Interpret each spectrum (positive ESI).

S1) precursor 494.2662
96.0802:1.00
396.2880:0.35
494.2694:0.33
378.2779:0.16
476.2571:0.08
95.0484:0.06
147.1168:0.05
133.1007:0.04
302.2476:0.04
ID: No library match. Ranked ion formulas (unconfirmed): C26H41NO6P+, score 0.86. The first would be C26H40NO6P as [M+H]+. If C26H41NO6P+: assigned ions: 396.2880 C26H38NO2+, 302.2476 C20H32NO+, 147.1168 C11H15+, 133.1007 C10H13+, 96.0802 C6H10N+, 95.0484 C6H7O+. Neutral losses: H3PO4 to 396.2880. Elutes at 411 s.

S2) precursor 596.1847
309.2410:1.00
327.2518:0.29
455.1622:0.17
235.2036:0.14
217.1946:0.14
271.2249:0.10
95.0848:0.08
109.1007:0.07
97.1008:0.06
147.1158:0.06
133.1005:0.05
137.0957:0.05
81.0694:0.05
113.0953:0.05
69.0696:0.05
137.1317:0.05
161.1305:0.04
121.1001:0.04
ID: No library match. Formula: undetermined. Small ions: 137.0957 C9H13O+, 133.1005 C10H13+, 109.1007 C8H13+, 97.1008 C7H13+, 95.0848 C7H11+, 81.0694 C6H9+. Elutes at 472 s.

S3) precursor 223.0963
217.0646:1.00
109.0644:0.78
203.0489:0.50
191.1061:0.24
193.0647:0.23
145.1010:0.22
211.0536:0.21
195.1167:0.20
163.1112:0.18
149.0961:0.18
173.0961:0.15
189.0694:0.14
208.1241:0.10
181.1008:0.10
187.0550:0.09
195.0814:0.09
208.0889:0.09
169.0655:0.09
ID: The ion is C12H15O4+. A better scan would help confirm this. Elutes at 468 s.

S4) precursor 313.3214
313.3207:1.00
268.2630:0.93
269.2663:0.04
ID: Likely formula C19H40N2O ([M+H]+, ion C19H41N2O+). Elutes at 509 s.
Structure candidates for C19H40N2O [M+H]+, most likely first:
N-[3-(dimethylamino)propyl]tetradecanamide, CCCCCCCCCCCCCC(=O)NCCCN(C)C, p=40%
N-[2-(dimethylamino)ethyl]pentadecanamide, CCCCCCCCCCCCCCC(=O)NCCN(C)C, p=7%
N-[3-(dimethylamino)propyl]-2-hexyloctanamide, CCCCCCC(CCCCCC)C(=O)NCCCN(C)C, p=4%
not listed, p=49%
Fragment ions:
m/z 268.2630 C17H34NO+ loss of C2H7N
m/z 313.3207 precursor

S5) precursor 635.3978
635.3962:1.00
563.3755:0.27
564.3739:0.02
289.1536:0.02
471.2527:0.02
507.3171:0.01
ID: Tentative composition C30H60NaO12+. Elutes at 502 s.
Structure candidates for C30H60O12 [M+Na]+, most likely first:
CCCCCCCCCOCCOCCOCCOCCOCCOCCOCCOCCOCCOCCC(=O)O (in silico), p=15%
not listed, p=85%

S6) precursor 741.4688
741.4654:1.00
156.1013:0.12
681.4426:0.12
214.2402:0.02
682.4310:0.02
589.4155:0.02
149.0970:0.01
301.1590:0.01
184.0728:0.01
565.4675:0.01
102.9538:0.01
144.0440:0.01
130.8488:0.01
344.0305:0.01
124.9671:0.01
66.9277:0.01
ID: Tentative composition C45H66NaO7+. A better scan would help confirm this. Elutes at 477 s.

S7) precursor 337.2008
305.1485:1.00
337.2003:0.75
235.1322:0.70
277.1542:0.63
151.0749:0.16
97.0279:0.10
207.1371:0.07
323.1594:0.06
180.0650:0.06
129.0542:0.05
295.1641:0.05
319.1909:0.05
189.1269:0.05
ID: Likely formula C19H28O5 ([M+H]+, ion C19H29O5+). Elutes at 381 s.

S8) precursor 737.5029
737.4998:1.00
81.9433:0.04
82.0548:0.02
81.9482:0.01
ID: The ion is C36H74NaO13+. This ion alone may not settle the call. Elutes at 542 s.

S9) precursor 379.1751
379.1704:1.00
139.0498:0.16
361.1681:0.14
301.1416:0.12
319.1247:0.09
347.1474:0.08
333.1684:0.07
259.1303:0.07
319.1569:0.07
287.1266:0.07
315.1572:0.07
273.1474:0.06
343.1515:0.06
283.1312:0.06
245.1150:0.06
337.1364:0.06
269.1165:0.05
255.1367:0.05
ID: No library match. Formula: undetermined. Neutral losses: CH4O to 347.1474, CH2O2 to 333.1684, CH2O2 + H2O to 315.1572. Small ions: 139.0498 C6H7N2O2+. Elutes at 379 s.

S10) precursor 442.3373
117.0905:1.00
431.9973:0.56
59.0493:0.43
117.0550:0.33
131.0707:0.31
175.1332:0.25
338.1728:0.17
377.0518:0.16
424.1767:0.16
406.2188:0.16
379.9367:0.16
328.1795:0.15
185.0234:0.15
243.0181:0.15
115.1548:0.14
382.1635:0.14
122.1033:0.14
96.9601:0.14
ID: [M+NH4]+ of C21H44O8; best candidate, uncertain: PPG (7), CC(O)COC(C)COC(C)COC(C)COC(C)COC(C)COC(C)CO. Elutes at 386 s.

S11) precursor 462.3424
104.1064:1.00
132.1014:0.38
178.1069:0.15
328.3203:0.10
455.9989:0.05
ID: Tentatively LDGCC 14:0, CCCCCCCCCCCCCC(=O)OCC(O)COC(OCC[N+](C)(C)C)C(=O)[O-] or a related isomer (C24H47NO7, [M+H]+). Elutes at 516 s.
Structure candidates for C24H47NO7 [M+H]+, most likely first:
LDGCC 14:0, CCCCCCCCCCCCCC(=O)OCC(O)COC(OCC[N+](C)(C)C)C(=O)[O-], p=61%
not listed, p=39%
Fragment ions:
m/z 104.1064 C5H14NO+
m/z 132.1014 C6H14NO2+
m/z 178.1069 C7H16NO4+
m/z 328.3203 C20H42NO2+ loss of C4H6O5

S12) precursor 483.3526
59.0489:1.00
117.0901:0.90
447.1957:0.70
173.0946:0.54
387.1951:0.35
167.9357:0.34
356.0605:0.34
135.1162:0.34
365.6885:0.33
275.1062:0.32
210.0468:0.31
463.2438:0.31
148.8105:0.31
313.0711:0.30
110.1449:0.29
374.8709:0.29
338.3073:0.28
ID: [M+H]+ of C24H50O9; best candidate, uncertain: PPG (8), CC(O)COC(C)COC(C)COC(C)COC(C)COC(C)COC(C)COC(C)CO. Elutes at 430 s.

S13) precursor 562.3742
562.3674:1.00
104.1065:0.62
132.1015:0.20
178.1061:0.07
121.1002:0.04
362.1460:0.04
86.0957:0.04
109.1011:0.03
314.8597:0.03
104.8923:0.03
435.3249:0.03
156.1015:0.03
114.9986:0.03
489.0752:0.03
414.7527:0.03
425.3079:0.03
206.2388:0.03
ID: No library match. Formula: undetermined. Small ions: 132.1015 C6H14NO2+, 104.1065 C5H14NO+, 86.0957 C5H12N+. Possible markers: 104.1065 (choline). Elutes at 536 s.

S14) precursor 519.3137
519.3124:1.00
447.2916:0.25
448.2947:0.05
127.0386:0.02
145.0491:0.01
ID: Likely formula C24H48O10 ([M+Na]+, ion C24H48NaO10+). Elutes at 431 s.
Structure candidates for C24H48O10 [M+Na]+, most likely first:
CCCCCCCOCCOCCOCCOCCOCCOCCOCCOCCC(=O)O, p=49%
not listed, p=51%
Fragment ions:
m/z 127.0386 C6H7O3+
m/z 145.0491 C6H9O4+
m/z 447.2916 C21H44NaO8+ loss of C3H4O2
m/z 519.3124 precursor

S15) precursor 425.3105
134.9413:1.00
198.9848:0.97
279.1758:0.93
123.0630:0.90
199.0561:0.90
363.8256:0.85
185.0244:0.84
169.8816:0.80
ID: Tentative composition C21H45O8+. A better scan would help confirm this. Elutes at 389 s.

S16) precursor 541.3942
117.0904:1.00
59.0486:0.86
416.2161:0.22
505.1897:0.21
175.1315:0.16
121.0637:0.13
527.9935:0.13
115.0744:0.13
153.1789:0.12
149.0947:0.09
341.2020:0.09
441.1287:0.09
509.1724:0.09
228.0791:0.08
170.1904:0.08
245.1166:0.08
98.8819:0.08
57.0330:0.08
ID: Likely PPG (9), CC(O)COC(C)COC(C)COC(C)COC(C)COC(C)COC(C)COC(C)COC(C)CO or a close isomer (C27H56O10, [M+H]+). Likely class: Organooxygen compounds. Elutes at 468 s.
Structure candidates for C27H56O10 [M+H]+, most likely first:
PPG (9), CC(O)COC(C)COC(C)COC(C)COC(C)COC(C)COC(C)COC(C)COC(C)CO, p=44%
not listed, p=56%
Fragment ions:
m/z 57.0330 C3H5O+
m/z 59.0486 C3H7O+
m/z 115.0744 C6H11O2+
m/z 117.0904 C6H13O2+
m/z 121.0637 C8H9O+
m/z 149.0947 C10H13O+
m/z 175.1315 C9H19O3+
m/z 245.1166 C15H17O3+

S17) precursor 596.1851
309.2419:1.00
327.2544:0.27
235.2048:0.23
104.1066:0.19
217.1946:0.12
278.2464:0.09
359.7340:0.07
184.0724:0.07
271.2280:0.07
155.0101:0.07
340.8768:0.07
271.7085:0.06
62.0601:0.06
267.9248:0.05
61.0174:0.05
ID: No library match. Formula: undetermined. Small ions: 104.1066 C5H14NO+, 62.0601 C2H8NO+. Possible markers: 104.1066 (choline). Elutes at 486 s.

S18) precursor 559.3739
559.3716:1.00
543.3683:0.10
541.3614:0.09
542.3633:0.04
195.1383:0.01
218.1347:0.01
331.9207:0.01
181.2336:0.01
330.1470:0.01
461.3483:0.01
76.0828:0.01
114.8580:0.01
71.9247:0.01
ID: Tentative composition C32H51N2O6+. A better scan would help confirm this. Elutes at 412 s.

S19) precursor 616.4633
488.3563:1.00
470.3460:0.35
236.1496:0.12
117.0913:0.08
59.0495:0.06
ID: The ion is C30H66NO11+. A better scan would help confirm this. Elutes at 502 s.

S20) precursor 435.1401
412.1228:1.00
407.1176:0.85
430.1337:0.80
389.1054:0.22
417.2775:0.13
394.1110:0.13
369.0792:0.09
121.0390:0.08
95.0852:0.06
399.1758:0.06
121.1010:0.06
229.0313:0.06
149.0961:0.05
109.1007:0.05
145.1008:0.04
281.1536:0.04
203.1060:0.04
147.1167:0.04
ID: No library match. Formula: undetermined. Small ions: 121.1010 C9H13+, 95.0852 C7H11+. Elutes at 538 s.

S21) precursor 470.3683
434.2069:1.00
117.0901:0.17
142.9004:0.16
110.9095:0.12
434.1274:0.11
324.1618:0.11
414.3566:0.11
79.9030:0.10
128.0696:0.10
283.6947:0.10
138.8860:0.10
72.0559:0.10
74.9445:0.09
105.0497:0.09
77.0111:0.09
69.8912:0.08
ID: The ion is C23H52NO8+. A better scan would help confirm this. Elutes at 391 s.

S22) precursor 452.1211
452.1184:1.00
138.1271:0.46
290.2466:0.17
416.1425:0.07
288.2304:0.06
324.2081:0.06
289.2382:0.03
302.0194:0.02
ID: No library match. Formula: undetermined. Neutral losses: HCl to 416.1425. Small ions: 138.1271 C9H16N+. Elutes at 432 s.

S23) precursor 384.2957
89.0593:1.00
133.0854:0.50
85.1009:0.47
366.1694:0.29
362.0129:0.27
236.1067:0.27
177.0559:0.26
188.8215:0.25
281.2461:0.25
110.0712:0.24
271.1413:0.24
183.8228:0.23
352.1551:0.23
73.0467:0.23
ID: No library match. Formula: undetermined. Small ions: 133.0854 C6H13O3+, 110.0712 C5H8N3+, 89.0593 C4H9O2+, 85.1009 C6H13+. Possible markers: 133.0854 (polyethylene glycol unit), 110.0712 (histidine immonium), 89.0593 (polyethylene glycol unit). Elutes at 432 s.

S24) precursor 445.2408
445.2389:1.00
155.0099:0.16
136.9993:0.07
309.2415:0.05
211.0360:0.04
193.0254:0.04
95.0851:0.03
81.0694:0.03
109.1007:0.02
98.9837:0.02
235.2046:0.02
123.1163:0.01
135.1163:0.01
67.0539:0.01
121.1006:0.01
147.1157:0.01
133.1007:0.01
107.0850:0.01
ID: Tentative composition C20H38NaO9+. This ion alone may not settle the call. Elutes at 505 s.
Fragment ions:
m/z 67.0539 C5H7+
m/z 81.0694 C6H9+
m/z 95.0851 C7H11+
m/z 107.0850 C8H11+
m/z 109.1007 C8H13+
m/z 121.1006 C9H13+
m/z 123.1163 C9H15+
m/z 133.1007 C10H13+
m/z 135.1163 C10H15+
m/z 147.1157 C11H15+
m/z 235.2046 C16H27O+
m/z 309.2415 C19H33O3+ loss of CH5NaO6
m/z 445.2389 precursor

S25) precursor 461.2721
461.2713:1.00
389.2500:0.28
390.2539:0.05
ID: Tentatively CCCCCCOCCOCCOCCOCCOCCOCCOCCC(=O)O or a related isomer (C21H42O9, [M+Na]+). Likely class: Carboxylic acids and derivatives. Elutes at 392 s.
Structure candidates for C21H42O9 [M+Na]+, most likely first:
CCCCCCOCCOCCOCCOCCOCCOCCOCCC(=O)O, p=38%
CC(O)COC(C)COC(C)COC(C)COC(C)COC(C)COCCC(=O)O, p=17%
CC(O)COC(C)COC(C)COC(C)COC(C)COC(C)COC(C)C(=O)O (in silico), p=3%
not listed, p=42%
Fragment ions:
m/z 389.2500 C18H38NaO7+ loss of C3H4O2
m/z 461.2713 precursor

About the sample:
Source given for the study: environmental samples
Mass spectrometer: LTQ Orbitrap Elite
Study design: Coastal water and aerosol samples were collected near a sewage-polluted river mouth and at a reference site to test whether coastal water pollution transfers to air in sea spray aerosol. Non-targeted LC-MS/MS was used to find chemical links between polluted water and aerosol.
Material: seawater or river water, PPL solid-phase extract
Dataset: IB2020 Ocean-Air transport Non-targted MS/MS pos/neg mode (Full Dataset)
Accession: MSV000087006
